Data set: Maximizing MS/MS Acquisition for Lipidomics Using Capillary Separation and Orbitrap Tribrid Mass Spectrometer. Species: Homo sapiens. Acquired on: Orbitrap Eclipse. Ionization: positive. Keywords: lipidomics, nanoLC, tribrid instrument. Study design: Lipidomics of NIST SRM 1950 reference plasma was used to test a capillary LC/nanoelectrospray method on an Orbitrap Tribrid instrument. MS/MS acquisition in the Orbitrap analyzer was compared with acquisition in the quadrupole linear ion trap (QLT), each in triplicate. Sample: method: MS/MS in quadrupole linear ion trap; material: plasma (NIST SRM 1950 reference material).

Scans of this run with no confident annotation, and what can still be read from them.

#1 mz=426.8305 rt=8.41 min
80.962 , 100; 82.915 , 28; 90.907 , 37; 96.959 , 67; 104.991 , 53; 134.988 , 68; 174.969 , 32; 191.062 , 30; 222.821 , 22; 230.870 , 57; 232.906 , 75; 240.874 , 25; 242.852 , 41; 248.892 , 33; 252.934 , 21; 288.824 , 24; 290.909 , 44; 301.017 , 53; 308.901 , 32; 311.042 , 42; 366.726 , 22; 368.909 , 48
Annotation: Likely inorganic or metal-containing ion. (p = 0.65)

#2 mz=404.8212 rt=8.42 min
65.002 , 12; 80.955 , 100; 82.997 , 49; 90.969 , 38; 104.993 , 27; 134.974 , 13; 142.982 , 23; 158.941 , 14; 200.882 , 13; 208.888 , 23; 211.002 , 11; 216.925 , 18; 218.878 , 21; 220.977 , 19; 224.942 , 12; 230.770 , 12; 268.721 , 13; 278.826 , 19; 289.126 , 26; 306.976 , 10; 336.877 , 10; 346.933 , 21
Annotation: Likely inorganic or metal-containing ion. (p = 0.65)

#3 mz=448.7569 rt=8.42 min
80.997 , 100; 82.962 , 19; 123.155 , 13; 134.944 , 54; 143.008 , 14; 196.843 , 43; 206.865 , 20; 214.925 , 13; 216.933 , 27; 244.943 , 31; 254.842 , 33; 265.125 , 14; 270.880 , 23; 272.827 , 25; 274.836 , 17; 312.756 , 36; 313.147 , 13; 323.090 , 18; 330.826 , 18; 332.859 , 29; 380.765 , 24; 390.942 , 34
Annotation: Likely inorganic or metal-containing ion. (p = 0.65)

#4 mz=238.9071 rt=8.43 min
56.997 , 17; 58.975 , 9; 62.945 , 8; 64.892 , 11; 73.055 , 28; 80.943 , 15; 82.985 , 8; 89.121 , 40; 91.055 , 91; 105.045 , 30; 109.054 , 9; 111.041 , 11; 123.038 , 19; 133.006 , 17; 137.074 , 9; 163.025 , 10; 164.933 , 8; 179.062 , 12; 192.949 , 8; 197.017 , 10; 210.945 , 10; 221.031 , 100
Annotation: Unassigned.

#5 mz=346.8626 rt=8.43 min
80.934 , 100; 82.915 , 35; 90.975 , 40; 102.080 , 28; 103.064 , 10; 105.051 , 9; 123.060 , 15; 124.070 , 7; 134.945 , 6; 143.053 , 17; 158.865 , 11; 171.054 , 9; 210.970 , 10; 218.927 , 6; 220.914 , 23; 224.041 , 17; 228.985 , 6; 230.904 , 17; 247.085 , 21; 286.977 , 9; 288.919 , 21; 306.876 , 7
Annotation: Likely inorganic or metal-containing ion. (p = 0.65)

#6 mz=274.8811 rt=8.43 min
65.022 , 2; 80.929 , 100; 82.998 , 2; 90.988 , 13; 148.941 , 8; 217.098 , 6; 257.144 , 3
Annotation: Likely inorganic or metal-containing ion. (p = 0.65)

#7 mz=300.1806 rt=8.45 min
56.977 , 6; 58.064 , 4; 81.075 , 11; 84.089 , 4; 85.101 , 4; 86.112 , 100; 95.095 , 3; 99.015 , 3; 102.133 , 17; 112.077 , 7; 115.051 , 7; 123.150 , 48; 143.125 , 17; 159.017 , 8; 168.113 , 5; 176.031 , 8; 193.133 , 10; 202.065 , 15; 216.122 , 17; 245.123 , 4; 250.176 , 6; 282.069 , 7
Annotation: Best ion formula, uncertain: C15H26NO5+. Much of the strong signal is not assigned to this ion.

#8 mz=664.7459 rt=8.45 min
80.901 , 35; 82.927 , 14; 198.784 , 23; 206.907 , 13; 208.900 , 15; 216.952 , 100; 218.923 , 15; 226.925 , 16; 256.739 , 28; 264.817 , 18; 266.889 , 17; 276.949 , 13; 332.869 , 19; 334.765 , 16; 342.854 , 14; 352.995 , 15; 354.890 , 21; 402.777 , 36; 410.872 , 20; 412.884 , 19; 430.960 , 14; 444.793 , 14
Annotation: Likely inorganic or metal-containing ion. (p = 0.65)

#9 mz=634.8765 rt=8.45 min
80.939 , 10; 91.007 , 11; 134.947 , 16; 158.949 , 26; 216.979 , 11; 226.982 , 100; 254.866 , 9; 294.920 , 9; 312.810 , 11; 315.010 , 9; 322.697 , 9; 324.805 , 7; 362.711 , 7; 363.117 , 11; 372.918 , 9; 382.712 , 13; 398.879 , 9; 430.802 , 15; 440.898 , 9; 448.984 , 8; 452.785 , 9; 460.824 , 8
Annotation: Likely inorganic or metal-containing ion. (p = 0.65)

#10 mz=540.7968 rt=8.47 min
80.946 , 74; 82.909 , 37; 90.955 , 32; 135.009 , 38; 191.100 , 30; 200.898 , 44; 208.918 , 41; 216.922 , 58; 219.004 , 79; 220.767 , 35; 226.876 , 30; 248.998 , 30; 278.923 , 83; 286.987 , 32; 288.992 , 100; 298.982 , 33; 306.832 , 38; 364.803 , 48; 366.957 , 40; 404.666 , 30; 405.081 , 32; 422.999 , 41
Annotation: Likely inorganic or metal-containing ion. (p = 0.65)

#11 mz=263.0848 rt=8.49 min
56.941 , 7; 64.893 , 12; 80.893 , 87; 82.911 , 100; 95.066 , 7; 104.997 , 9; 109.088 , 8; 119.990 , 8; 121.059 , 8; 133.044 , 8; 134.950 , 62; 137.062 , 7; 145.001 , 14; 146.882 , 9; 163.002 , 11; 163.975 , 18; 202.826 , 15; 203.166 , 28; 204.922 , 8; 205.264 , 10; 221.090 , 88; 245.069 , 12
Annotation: No confident match or formula.

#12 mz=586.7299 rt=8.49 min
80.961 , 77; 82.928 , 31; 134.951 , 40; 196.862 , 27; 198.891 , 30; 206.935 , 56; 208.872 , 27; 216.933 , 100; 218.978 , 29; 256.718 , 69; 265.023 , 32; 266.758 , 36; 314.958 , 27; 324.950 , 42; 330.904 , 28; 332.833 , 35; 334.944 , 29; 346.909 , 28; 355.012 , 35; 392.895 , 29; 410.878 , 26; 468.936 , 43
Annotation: Likely inorganic or metal-containing ion. (p = 0.65)

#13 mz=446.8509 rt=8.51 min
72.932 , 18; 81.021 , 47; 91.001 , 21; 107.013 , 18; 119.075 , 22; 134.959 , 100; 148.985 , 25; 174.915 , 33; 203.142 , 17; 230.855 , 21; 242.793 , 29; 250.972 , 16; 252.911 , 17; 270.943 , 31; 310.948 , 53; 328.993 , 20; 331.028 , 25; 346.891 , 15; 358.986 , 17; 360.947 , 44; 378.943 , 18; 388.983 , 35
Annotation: Likely inorganic or metal-containing ion. (p = 0.65)

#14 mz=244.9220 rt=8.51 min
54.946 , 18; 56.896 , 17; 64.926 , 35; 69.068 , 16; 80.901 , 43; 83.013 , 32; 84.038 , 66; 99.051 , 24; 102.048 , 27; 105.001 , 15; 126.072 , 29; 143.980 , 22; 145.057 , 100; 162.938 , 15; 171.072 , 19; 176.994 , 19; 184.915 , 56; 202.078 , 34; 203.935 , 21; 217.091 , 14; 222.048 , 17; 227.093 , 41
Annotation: Unknown.

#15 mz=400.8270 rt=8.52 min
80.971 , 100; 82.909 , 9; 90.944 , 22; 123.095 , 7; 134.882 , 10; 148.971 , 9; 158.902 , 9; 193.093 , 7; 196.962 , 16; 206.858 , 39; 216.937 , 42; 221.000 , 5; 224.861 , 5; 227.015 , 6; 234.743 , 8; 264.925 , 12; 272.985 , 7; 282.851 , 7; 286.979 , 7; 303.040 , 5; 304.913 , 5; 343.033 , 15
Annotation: Likely inorganic or metal-containing ion. (p = 0.65)

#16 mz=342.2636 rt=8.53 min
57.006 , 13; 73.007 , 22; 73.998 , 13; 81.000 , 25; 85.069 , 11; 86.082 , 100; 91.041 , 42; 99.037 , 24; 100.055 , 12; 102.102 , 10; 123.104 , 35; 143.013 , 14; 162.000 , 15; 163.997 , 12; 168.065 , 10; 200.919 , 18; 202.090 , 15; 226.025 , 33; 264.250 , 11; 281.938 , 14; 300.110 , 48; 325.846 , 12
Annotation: Not annotated.

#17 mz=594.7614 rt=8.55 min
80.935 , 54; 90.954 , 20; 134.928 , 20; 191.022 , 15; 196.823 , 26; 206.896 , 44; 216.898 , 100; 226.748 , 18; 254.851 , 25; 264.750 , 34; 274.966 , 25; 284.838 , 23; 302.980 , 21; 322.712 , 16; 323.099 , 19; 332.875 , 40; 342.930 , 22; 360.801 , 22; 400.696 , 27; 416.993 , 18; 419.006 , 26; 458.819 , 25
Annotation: Likely inorganic or metal-containing ion. (p = 0.65)

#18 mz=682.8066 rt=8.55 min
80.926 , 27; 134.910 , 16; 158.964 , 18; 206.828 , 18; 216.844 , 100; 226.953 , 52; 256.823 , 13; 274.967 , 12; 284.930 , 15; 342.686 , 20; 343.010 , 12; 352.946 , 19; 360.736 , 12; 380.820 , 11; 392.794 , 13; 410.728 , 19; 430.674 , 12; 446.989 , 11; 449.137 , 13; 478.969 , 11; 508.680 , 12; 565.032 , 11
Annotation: Likely inorganic or metal-containing ion. (p = 0.65)

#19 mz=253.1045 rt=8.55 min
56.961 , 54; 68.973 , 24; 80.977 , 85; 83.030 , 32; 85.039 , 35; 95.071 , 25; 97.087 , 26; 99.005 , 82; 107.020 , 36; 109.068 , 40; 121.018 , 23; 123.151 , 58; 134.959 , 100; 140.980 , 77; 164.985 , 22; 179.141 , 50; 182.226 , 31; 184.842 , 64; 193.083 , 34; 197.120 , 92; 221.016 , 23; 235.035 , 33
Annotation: Neutral losses: C2H4O2 to 193.083. Best ion formula, uncertain: C11H18NaO5+. This spectrum alone may not be enough to confirm it. Much of the strong signal is not assigned to this ion.

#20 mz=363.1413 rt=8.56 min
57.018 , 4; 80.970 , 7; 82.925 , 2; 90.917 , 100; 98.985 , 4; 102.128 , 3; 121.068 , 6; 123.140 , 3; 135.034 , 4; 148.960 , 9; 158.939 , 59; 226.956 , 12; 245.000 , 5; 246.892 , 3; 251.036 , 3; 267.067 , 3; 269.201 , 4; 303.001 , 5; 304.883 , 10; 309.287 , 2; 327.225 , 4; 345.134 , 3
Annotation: Best ion formula, uncertain: C17H24NaO7+. This ion alone may not settle the call. Much of the strong signal is not assigned to this ion.

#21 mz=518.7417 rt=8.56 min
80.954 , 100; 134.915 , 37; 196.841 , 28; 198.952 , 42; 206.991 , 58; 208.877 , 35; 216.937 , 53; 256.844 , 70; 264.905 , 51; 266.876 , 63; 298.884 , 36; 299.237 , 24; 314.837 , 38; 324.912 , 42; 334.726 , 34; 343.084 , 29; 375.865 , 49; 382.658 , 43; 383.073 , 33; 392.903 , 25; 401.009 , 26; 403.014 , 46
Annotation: Likely inorganic or metal-containing ion. (p = 0.65)

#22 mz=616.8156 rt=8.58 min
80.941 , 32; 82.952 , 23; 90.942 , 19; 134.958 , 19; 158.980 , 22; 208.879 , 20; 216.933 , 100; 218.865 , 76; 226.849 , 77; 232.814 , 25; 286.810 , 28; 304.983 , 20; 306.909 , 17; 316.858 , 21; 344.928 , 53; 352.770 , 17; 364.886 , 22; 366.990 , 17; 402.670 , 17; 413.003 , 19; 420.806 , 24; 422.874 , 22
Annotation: Likely inorganic or metal-containing ion. (p = 0.65)
